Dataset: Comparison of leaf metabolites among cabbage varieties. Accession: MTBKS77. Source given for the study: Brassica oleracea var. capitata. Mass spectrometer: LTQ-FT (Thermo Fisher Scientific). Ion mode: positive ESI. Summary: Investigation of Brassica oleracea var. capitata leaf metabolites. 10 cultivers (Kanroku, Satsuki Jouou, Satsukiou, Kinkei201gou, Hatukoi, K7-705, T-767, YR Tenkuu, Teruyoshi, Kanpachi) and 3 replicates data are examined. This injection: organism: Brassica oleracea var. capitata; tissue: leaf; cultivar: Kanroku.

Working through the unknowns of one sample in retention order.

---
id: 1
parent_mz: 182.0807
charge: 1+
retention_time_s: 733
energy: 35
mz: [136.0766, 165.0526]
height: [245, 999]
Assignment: Ion formula C9H12NO3+; adduct and structure open. A better scan would help confirm this.

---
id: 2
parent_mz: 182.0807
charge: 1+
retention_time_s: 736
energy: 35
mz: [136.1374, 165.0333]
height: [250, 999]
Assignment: Ion formula C9H12NO3+; adduct and structure open. A better scan would help confirm this. Much of the strong signal is not assigned to this ion.

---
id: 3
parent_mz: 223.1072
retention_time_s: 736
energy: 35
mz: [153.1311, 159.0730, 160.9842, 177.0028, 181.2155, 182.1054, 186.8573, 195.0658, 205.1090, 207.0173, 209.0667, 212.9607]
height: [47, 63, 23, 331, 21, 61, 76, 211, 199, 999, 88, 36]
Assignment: Ion formula probably C11H15N2O3+. Another ion of the same compound would help confirm this. Much of the strong signal is not assigned to this ion.

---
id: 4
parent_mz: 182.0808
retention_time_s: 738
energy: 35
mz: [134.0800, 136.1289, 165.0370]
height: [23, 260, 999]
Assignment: Ion formula probably C9H12NO3+. Much of the strong signal is not assigned to this ion.

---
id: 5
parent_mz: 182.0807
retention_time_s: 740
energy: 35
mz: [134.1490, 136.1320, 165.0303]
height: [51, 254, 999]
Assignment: Ion formula C9H12NO3+; adduct and structure open. A better scan would help confirm this. Much of the strong signal is not assigned to this ion.

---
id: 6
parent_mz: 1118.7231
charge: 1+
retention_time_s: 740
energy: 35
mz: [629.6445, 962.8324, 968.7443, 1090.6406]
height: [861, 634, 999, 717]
annotation: [null, null, "C57H94N9O4+", null]
Assignment: [M+NH4]+ of C60H92N8O11; a weak lead is Aureobasidin A, CCC(C)C1NC(=O)C2CCCN2C(=O)C(Cc2ccccc2)N(C)C(=O)C(Cc2ccccc2)NC(=O)C(C(C)C)N(C)C(=O)C(C(C)CC)OC(=O)C(C(C)(C)O)N(C)C(=O)C(CC(C)C)NC(=O)C(C(C)C)N(C)C1=O or something close to it. Another ion of the same compound would help confirm this.

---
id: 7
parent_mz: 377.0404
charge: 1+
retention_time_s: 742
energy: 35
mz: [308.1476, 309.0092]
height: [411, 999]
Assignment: Reads as inorganic or metal-containing ion. A better scan would help confirm this.

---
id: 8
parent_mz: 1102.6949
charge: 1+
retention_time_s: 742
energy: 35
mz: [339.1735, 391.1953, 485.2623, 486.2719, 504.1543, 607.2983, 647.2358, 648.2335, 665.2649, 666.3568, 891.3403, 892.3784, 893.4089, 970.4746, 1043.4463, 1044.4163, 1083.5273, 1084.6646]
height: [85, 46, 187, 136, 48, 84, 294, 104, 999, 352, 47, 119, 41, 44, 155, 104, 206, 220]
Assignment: [M+H]+ of C60H92N8O11; a weak lead is Aureobasidin A, CCC(C)C1NC(=O)C2CCCN2C(=O)C(Cc2ccccc2)N(C)C(=O)C(Cc2ccccc2)NC(=O)C(C(C)C)N(C)C(=O)C(C(C)CC)OC(=O)C(C(C)(C)O)N(C)C(=O)C(CC(C)C)NC(=O)C(C(C)C)N(C)C1=O or something close to it. The selected precursor is its M+1 isotope peak.

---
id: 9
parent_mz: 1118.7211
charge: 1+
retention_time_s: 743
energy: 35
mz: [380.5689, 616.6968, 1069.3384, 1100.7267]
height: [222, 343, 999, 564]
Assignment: Ion formula probably C60H96N9O11+. Another ion of the same compound would help confirm this. Much of the strong signal is not assigned to this ion.

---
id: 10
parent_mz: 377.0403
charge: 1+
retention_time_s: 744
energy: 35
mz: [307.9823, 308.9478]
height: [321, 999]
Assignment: Reads as inorganic or metal-containing ion. A better scan would help confirm this. The spectrum may be mixed.

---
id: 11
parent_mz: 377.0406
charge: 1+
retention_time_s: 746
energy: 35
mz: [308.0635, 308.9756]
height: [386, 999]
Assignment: Reads as inorganic or metal-containing ion.

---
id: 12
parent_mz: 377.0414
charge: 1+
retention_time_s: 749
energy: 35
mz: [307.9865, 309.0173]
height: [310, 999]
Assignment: Reads as inorganic or metal-containing ion. A better scan would help confirm this.

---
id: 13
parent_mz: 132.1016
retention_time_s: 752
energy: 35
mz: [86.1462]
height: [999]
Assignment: Ion formula probably C6H14NO2+. A better scan would help confirm this. Much of the strong signal is not assigned to this ion.

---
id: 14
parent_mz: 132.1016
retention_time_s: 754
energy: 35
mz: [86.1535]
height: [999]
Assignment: Ion formula probably C6H14NO2+. A better scan would help confirm this. Much of the strong signal is not assigned to this ion. The spectrum may be mixed.

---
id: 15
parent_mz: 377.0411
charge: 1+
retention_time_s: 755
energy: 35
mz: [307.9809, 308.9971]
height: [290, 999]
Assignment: Reads as inorganic or metal-containing ion. A better scan would help confirm this.

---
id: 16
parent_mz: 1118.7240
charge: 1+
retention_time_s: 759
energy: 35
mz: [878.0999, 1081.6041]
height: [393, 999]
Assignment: Ion formula probably C60H96N9O11+. Another ion of the same compound would help confirm this. Much of the strong signal is not assigned to this ion.

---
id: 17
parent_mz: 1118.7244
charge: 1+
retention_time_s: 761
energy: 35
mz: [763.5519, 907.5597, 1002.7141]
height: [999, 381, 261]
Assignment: [M+NH4]+ of C60H92N8O11; a weak lead is Aureobasidin A, CCC(C)C1NC(=O)C2CCCN2C(=O)C(Cc2ccccc2)N(C)C(=O)C(Cc2ccccc2)NC(=O)C(C(C)C)N(C)C(=O)C(C(C)CC)OC(=O)C(C(C)(C)O)N(C)C(=O)C(CC(C)C)NC(=O)C(C(C)C)N(C)C1=O or something close to it. Another ion of the same compound would help confirm this.

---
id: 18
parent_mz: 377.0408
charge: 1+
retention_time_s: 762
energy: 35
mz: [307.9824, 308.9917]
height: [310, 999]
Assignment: Reads as inorganic or metal-containing ion. A better scan would help confirm this.

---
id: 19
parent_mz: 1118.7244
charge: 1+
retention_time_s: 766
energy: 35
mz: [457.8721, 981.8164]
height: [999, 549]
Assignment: Ion formula probably C60H96N9O11+. Another ion of the same compound would help confirm this. Much of the strong signal is not assigned to this ion.

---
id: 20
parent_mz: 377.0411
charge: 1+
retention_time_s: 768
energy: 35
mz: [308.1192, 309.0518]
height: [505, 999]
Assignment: Reads as inorganic or metal-containing ion. A better scan would help confirm this.

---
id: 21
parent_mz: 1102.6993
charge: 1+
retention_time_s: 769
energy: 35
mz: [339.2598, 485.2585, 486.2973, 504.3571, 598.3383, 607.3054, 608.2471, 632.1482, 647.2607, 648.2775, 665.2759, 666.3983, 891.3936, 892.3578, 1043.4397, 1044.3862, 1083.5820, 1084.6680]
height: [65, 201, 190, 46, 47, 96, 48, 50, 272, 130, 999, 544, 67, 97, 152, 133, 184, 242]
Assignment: [M+H]+ of C60H92N8O11; a weak lead is Aureobasidin A, CCC(C)C1NC(=O)C2CCCN2C(=O)C(Cc2ccccc2)N(C)C(=O)C(Cc2ccccc2)NC(=O)C(C(C)C)N(C)C(=O)C(C(C)CC)OC(=O)C(C(C)(C)O)N(C)C(=O)C(CC(C)C)NC(=O)C(C(C)C)N(C)C1=O or something close to it. The selected precursor is its M+1 isotope peak.

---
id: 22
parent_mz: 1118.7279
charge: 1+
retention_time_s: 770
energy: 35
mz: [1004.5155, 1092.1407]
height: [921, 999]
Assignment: Ion formula probably C60H96N9O11+. Another ion of the same compound would help confirm this. Much of the strong signal is not assigned to this ion.

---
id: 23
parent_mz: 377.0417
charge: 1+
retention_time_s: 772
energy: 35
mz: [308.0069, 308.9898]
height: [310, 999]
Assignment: Reads as inorganic or metal-containing ion. A better scan would help confirm this.

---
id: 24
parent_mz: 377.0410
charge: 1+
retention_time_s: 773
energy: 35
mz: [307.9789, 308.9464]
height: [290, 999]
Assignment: Reads as inorganic or metal-containing ion.

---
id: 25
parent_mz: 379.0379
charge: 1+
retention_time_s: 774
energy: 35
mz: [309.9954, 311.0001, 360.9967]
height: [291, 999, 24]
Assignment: Reads as inorganic or metal-containing ion. A better scan would help confirm this.
